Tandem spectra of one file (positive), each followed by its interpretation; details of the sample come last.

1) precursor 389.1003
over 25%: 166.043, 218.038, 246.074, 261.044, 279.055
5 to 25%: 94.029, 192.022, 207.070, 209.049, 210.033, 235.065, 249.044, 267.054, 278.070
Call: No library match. No confident formula. Low-mass fragments fit 94.029 C5H4NO+. RT = 0.8 min

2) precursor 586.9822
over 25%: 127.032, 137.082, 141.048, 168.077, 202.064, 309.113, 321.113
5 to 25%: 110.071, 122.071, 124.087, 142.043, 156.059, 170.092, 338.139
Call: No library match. No confident formula. Low-mass fragments fit 170.092 C7H12N3O2+, 168.077 C7H10N3O2+, 137.082 C6H9N4+, 124.087 C6H10N3+, 122.071 C6H8N3+, 110.071 C5H8N3+. Often a marker: 110.071 (histidine immonium); isomers are possible. RT = 0.9 min

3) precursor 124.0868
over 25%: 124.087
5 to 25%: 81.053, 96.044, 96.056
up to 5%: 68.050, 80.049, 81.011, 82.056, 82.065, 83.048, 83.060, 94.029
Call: Likely formula C6H9N3 ([M+H]+, ion C6H10N3+). RT = 0.8 min

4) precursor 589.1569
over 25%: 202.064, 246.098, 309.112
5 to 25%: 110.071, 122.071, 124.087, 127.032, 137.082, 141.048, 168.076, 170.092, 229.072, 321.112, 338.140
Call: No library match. No confident formula. Low-mass fragments fit 170.092 C7H12N3O2+, 168.076 C7H10N3O2+, 137.082 C6H9N4+, 124.087 C6H10N3+, 122.071 C6H8N3+, 110.071 C5H8N3+. RT = 0.9 min

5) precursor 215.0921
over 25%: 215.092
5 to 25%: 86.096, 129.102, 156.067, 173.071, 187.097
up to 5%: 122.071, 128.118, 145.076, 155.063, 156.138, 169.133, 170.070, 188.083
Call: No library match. No confident formula. Precursor loses CO to 187.097, CH3NO to 170.070. Low-mass fragments fit 145.076 C9H9N2+, 122.071 C6H8N3+. RT = 0.7 min

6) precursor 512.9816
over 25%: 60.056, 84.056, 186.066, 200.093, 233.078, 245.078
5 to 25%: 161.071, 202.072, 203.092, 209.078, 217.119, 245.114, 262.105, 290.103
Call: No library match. No confident formula. Low-mass fragments fit 84.056 C3H6N3+. RT = 0.9 min

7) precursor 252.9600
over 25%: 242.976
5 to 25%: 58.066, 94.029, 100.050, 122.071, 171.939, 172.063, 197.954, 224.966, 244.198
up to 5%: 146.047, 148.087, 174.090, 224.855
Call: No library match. No confident formula. RT = 1.1 min

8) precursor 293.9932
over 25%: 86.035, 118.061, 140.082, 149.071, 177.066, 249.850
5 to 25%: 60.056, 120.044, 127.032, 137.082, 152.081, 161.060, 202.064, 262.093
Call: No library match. No confident formula. RT = 0.9 min

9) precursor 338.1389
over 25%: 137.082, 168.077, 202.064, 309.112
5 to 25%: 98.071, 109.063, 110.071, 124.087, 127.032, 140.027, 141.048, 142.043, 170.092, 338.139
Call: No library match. No confident formula. Low-mass fragments fit 170.092 C7H12N3O2+, 168.077 C7H10N3O2+, 137.082 C6H9N4+, 124.087 C6H10N3+, 110.071 C5H8N3+, 98.071 C4H8N3+. Often a marker: 110.071 (histidine immonium); isomers are possible. RT = 0.7 min

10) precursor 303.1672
over 25%: 148.087 [C8H10N3+], 191.092 [C9H11N4O+], 244.119 [C12H14N5O+ (CH5N3 lost)], 286.141 [C13H16N7O+ (NH3 lost)], 303.167 [precursor]
5 to 25%: 60.056, 84.056 [C3H6N3+], 96.055 [C4H6N3+], 98.071 [C4H8N3+], 160.087 [C9H10N3+], 231.135 [C11H15N6+ (C2H4N2O lost)], 243.135 [C12H15N6+ (CH4N2O lost)], 257.114 [C12H13N6O+ (CH6N2 lost)], 274.141 [C12H16N7O+ (CH3N lost)]
Call: Likely formula C13H18N8O ([M+H]+, ion C13H19N8O+). RT = 1.1 min

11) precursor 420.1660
over 25%: 278.103 [C15H12N5O+], 337.151 [C16H17N8O+ (CH6ClNO lost)]
5 to 25%: 60.056, 96.055 [C4H6N3+], 137.082 [C6H9N4+], 146.071 [C8H8N3+], 185.083 [C10H9N4+], 192.087 [C8H10N5O+], 242.103 [C12H12N5O+], 307.130 [C16H15N6O+], 320.125, 366.178 [C17H20N9O+ (H3ClO lost)], 402.155 [C17H21ClN9O+ (H2O lost)], 420.167 [precursor]
Call: Best ion formula, uncertain: C17H23ClN9O2+. RT = 0.8 min.
Possible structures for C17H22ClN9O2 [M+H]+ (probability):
Palau'amine, NCC1C2CN3C(=O)c4cccn4C4N=C(N)NC43C2C2(N=C(N)NC2O)C1Cl, p=8%
styloguanidine, N=C1NC(O)C2(N1)C(Cl)C(CN)C1CN3C(=O)c4[nH]ccc4C4NC(=N)NC43C12, p=3%
something else, p=89%

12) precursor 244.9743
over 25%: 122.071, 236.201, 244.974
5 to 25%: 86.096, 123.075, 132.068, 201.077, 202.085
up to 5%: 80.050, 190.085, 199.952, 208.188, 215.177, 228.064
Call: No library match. No confident formula. RT = 1.0 min

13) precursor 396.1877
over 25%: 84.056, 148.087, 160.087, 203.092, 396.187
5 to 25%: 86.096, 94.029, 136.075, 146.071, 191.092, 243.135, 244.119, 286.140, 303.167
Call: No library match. Ranked ion formulas (unconfirmed): C17H26N5O6+ 0.15. Low-mass fragments fit 160.087 C9H10N3+, 148.087 C8H10N3+, 146.071 C8H8N3+, 94.029 C5H4NO+, 86.096 C5H12N+, 84.056 C3H6N3+. RT = 1.1 min

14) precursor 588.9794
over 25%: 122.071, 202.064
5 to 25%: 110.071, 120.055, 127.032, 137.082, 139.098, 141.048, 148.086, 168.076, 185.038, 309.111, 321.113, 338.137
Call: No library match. No confident formula. Low-mass fragments fit 168.076 C7H10N3O2+, 139.098 C6H11N4+, 137.082 C6H9N4+, 122.071 C6H8N3+, 120.055 C6H6N3+, 110.071 C5H8N3+. RT = 1.1 min

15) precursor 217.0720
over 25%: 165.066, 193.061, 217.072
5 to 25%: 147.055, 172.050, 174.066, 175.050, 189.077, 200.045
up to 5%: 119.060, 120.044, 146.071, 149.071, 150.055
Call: Best ion formula, uncertain: C10H9N4O2+. RT = 0.9 min

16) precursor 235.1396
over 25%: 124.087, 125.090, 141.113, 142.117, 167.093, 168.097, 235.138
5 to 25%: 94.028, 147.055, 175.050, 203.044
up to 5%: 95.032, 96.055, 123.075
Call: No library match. No confident formula. Low-mass fragments fit 141.113 C6H13N4+. RT = 0.7 min

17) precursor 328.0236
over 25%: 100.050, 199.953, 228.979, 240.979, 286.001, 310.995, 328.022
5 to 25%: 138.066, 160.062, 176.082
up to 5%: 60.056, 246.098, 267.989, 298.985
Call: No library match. Ranked ion formulas (unconfirmed): C11H10N3O7S+ 0.86. The first would be C11H9N3O7S as [M+H]+. Assuming C11H10N3O7S+: peaks explained: 310.995 C11H7N2O7S+, 286.001 C10H8NO7S+, 240.979 C9H5O6S+, 228.979 C8H5O6S+, 176.082 C9H10N3O+, 100.050 C3H6N3O+. RT = 0.8 min

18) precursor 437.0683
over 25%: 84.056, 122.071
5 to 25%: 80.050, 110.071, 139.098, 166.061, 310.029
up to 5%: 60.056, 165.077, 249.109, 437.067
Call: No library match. Ranked ion formulas (unconfirmed): C15H13N6O10+ 0.17. Low-mass fragments fit 139.098 C6H11N4+, 122.071 C6H8N3+, 110.071 C5H8N3+, 84.056 C3H6N3+, 80.050 C5H6N+. Often a marker: 110.071 (histidine immonium); isomers are possible. RT = 1.0 min

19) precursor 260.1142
over 25%: 187.050 [C10H7N2O2+ (C2H7N3 lost)], 217.108 [C11H13N4O+ (HNCO lost)], 231.088 [C11H11N4O2+ (CH3N lost)], 243.087 [C12H11N4O2+ (NH3 lost)], 260.114 [precursor]
5 to 25%: 133.076 [C8H9N2+], 175.050 [C9H7N2O2+ (C3H7N3 lost)], 193.061, 232.083 [C10H10N5O2+ (C2H4 lost)], 243.051
up to 5%: 144.044 [C9H6NO+], 150.066 [C7H8N3O+], 176.082 [C9H10N3O+ (C3H4N2O lost)], 190.097 [C10H12N3O+ (C2H2N2O lost)]
Call: Best ion formula, uncertain: C12H14N5O2+. RT = 0.7 min

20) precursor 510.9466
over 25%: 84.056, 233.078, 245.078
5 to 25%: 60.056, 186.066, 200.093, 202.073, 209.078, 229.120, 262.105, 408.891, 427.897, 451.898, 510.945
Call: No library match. No confident formula. Low-mass fragments fit 84.056 C3H6N3+. RT = 1.0 min

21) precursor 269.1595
over 25%: 122.071 [C6H8N3+], 139.098 [C6H11N4+], 167.093 [C7H11N4O+], 185.103 [C7H13N4O2+ (C5H8O lost)], 269.161 [precursor]
5 to 25%: 57.070 [C4H9+], 96.056 [C4H6N3+], 124.087 [C6H10N3+], 168.077 [C7H10N3O2+], 182.064, 223.155 [C11H19N4O+ (CH2O2 lost)], 251.150 [C12H19N4O2+ (H2O lost)], 251.848
up to 5%: 176.100
Call: Likely formula C12H20N4O3 ([M+H]+, ion C12H21N4O3+). RT = 0.8 min

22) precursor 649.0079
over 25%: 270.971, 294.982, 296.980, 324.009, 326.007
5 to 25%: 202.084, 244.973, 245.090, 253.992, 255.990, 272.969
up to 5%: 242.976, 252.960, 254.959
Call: Best ion formula, uncertain: C22H21Br2N10O4+. What was isolated is the M+2 isotope of that ion. RT = 1.0 min

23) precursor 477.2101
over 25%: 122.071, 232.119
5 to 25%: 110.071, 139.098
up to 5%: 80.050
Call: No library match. No confident formula. Low-mass fragments fit 139.098 C6H11N4+, 122.071 C6H8N3+, 110.071 C5H8N3+. Often a marker: 110.071 (histidine immonium); isomers are possible. RT = 0.7 min

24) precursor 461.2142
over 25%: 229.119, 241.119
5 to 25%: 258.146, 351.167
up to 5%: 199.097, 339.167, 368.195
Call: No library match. No confident formula. RT = 1.1 min

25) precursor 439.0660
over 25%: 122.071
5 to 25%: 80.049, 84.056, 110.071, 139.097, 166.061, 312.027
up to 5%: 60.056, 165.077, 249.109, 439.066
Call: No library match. No confident formula. Low-mass fragments fit 139.097 C6H11N4+, 122.071 C6H8N3+, 110.071 C5H8N3+, 84.056 C3H6N3+, 80.049 C5H6N+. Often a marker: 110.071 (histidine immonium); isomers are possible. RT = 1.0 min

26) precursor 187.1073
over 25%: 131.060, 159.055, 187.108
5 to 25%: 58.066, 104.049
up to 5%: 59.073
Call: Best ion formula, uncertain: C8H15N2O3+. This scan alone may not settle the call. RT = 0.7 min

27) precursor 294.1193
over 25%: 86.035, 118.061 [C3H8N3O2+], 149.071 [C8H9N2O+], 177.066 [C9H9N2O2+], 249.850
5 to 25%: 120.044 [C7H6NO+], 151.086 [C8H11N2O+], 262.093 [C11H12N5O3+ (CH4O lost)], 294.120 [precursor]
up to 5%: 127.033, 137.082 [C6H9N4+], 140.082, 144.040 [C4H6N3O3+], 202.064
Call: Best ion formula, uncertain: C12H16N5O4+. Another ion of the same compound would help confirm this. RT = 0.9 min

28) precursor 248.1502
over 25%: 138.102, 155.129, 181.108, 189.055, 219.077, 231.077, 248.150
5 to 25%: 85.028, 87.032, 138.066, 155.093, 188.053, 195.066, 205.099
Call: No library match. Ranked ion formulas (unconfirmed): C12H18N5O+ 0.08. Low-mass fragments fit 155.129 C7H15N4+, 155.093 C6H11N4O+, 138.102 C7H12N3+, 138.066 C6H8N3O+, 85.028 C4H5O2+. RT = 0.9 min

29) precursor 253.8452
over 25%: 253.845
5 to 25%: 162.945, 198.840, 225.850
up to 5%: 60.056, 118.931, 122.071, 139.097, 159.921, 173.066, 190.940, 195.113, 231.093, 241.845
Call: Likely inorganic or metal-containing ion. RT = 0.9 min

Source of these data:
Source given for the study: environmental samples
Acquired on: Q Exactive
Method: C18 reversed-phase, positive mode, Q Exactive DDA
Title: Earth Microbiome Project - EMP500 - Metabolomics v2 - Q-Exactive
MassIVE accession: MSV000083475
